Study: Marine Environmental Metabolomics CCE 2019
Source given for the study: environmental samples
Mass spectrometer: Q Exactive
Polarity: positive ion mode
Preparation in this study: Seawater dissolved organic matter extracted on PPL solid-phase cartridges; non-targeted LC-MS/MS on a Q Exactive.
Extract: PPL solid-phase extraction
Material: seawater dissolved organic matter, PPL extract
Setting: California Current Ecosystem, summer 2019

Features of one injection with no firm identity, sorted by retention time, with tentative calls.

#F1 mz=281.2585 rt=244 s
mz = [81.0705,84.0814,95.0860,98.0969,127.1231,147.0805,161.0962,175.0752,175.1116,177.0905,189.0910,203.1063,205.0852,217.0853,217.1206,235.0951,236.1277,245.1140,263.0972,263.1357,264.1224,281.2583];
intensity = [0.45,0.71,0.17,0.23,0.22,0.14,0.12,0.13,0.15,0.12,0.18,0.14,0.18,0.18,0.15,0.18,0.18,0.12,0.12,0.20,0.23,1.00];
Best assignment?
By mass alone: 127.1231 C7H15N2+, 98.0969 C6H12N+, 95.0860 C7H11+, 84.0814 C5H10N+, 81.0705 C6H9+. Often a marker: 84.0814 (lysine or pipecolate immonium); isomers are possible. Formula: undetermined. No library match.

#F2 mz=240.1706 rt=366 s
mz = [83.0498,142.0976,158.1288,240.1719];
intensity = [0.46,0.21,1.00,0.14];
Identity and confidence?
Likely formula C12H21N3O2 ([M+H]+, ion C12H22N3O2+).
Annotated peaks: 83.0498: C5H7O+; 142.0976: C6H12N3O+; 158.1288: C7H16N3O+; 240.1719: C12H22N3O2+ precursor

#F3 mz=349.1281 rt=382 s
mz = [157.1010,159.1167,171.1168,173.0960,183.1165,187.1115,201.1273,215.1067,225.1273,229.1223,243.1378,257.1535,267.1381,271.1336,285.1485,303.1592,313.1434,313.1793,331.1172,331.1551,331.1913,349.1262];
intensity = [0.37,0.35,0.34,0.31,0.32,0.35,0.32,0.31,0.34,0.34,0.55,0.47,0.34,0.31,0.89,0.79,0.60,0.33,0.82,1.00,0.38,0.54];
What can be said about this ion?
Precursor loses C6H8O6 to 173.0960. By mass alone: 171.1168 C13H15+. Formula: undetermined. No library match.

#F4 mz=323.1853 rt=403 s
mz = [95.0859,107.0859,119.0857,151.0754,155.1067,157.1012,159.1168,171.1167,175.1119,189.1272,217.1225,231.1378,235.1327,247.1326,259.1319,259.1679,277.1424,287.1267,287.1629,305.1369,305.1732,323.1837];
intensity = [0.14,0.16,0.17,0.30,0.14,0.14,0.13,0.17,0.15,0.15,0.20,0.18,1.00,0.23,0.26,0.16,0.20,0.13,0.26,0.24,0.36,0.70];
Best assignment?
By mass alone: 159.1168 C12H15+, 157.1012 C12H13+, 155.1067 C9H15O2+, 119.0857 C9H11+, 107.0859 C8H11+, 95.0859 C7H11+. Formula: undetermined. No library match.

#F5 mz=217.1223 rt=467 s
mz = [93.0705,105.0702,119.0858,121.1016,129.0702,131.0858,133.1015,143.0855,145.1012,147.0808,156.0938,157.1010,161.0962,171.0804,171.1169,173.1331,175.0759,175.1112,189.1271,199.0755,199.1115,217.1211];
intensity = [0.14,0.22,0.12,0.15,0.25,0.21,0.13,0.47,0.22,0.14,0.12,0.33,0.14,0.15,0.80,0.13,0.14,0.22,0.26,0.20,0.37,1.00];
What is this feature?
Precursor loses H2O to 199.1115, CO to 189.1271, CH2O2 to 171.1169, C2H4O2 to 157.1010. Tentative formulas, best first: C14H17O2+ 0.95. If C14H17O2+: fragment formulas: 199.1115 C14H15O+, 189.1271 C13H17O+, 175.1112 C12H15O+, 175.0759 C11H11O2+, 173.1331 C13H17+, 171.1169 C13H15+, 171.0804 C12H11O+, 161.0962 C11H13O+, 157.1010 C12H13+, 147.0808 C10H11O+, 143.0855 C11H11+, 131.0858 C10H11+, 129.0702 C10H9+, 121.1016 C9H13+, 119.0858 C9H11+, 105.0702 C8H9+, 93.0705 C7H9+. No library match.

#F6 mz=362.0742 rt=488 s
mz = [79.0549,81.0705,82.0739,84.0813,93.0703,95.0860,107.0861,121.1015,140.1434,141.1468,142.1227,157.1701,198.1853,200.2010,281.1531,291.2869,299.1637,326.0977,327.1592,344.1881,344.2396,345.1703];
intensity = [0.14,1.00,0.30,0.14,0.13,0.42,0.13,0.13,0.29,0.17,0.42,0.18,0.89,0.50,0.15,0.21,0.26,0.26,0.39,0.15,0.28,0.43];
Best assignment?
Best ion formula, uncertain: C16H22Cl2NO2S+.

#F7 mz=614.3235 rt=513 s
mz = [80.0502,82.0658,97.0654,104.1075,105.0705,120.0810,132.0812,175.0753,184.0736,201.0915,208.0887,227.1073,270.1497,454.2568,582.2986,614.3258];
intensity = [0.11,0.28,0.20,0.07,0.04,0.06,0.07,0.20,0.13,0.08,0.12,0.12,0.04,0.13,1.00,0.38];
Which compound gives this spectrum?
Precursor loses CH4O to 582.2986. By mass alone: 132.0812 C9H10N+, 120.0810 C8H10N+, 104.1075 C5H14NO+, 97.0654 C6H9O+, 82.0658 C5H8N+, 80.0502 C5H6N+. Formula: undetermined. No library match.

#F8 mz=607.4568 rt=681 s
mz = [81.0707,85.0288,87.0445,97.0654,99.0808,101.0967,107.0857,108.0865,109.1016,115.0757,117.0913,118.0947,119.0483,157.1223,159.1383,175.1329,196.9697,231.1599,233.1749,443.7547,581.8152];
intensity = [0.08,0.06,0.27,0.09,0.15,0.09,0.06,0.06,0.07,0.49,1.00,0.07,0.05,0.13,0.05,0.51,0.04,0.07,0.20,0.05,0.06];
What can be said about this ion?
Tentative formulas, best first: C36H63O7+ 0.88. Top candidate: [M+H]+ of C36H62O7. If C36H63O7+: fragments: 233.1749 C12H25O4+, 231.1599 C12H23O4+, 175.1329 C9H19O3+, 159.1383 C9H19O2+, 157.1223 C9H17O2+, 117.0913 C6H13O2+, 115.0757 C6H11O2+, 109.1016 C8H13+, 107.0857 C8H11+, 101.0967 C6H13O+, 99.0808 C6H11O+, 97.0654 C6H9O+, 87.0445 C4H7O2+, 85.0288 C4H5O2+, 81.0707 C6H9+. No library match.

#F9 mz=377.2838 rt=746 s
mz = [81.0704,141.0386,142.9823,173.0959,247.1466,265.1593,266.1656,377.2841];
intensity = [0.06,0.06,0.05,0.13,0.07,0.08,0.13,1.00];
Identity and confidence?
Composition C27H37O+; not identified further. A better scan would help confirm this.
